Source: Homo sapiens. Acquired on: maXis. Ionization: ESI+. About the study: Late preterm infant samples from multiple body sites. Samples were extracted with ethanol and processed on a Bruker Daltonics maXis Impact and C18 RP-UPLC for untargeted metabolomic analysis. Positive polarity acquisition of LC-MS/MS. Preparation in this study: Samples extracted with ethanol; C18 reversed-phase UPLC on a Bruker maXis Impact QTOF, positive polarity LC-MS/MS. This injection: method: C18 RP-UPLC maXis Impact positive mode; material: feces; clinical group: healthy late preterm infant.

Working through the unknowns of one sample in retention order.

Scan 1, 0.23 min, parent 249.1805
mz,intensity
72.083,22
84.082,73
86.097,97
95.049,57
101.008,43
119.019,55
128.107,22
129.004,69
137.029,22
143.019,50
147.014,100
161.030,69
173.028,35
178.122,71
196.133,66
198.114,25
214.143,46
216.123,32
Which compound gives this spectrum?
Losses from the precursor: H2O + NH3 to 214.143. Low-mass fragments fit 86.097 C5H12N+, 84.082 C5H10N+, 72.083 C4H10N+. Commonly read as 86.097 (leucine or isoleucine immonium), 84.082 (lysine or pipecolate immonium), though other structures fit.

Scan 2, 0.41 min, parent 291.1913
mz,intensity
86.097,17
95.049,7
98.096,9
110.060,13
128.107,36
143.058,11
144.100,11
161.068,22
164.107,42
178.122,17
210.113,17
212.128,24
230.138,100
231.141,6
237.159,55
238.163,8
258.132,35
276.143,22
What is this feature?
Candidate ion formulas, none certain: C13H27N2O5+ (score 0.24, explains 82%). Losses from the precursor: 3 H2O to 237.159. Low-mass fragments fit 98.096 C6H12N+, 86.097 C5H12N+. Commonly read as 86.097 (leucine or isoleucine immonium), though other structures fit.

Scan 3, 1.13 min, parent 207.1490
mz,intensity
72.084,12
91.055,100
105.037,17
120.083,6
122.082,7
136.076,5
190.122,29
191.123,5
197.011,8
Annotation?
Candidate ion formulas, none certain: C12H19N2O+ (score 0.92, explains 50%). Top candidate: [M+H]+ of C12H18N2O. Under C12H19N2O+: fragment formulas: 190.122 C12H16NO+, 136.076 C8H10NO+, 91.055 C7H7+. Losses from the precursor: NH3 to 190.122.

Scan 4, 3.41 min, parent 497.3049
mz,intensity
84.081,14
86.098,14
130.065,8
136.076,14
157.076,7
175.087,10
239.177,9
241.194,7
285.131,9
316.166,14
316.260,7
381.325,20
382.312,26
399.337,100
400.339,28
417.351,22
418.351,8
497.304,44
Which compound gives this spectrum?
Losses from the precursor: SO3 to 417.351. Low-mass fragments fit 86.098 C5H12N+, 84.081 C5H10N+.

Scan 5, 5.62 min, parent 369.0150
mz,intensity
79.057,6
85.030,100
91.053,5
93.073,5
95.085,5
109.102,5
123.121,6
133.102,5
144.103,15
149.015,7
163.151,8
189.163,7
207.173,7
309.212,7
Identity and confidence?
Low-mass fragments fit 109.102 C8H13+, 85.030 C4H5O2+.

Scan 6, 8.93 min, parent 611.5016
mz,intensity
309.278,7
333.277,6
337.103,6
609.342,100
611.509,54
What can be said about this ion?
Best ion formula, uncertain: C38H68NaO4+. Another ion of the same compound would help confirm this. Some main peaks are unassigned, so the spectrum may be mixed.
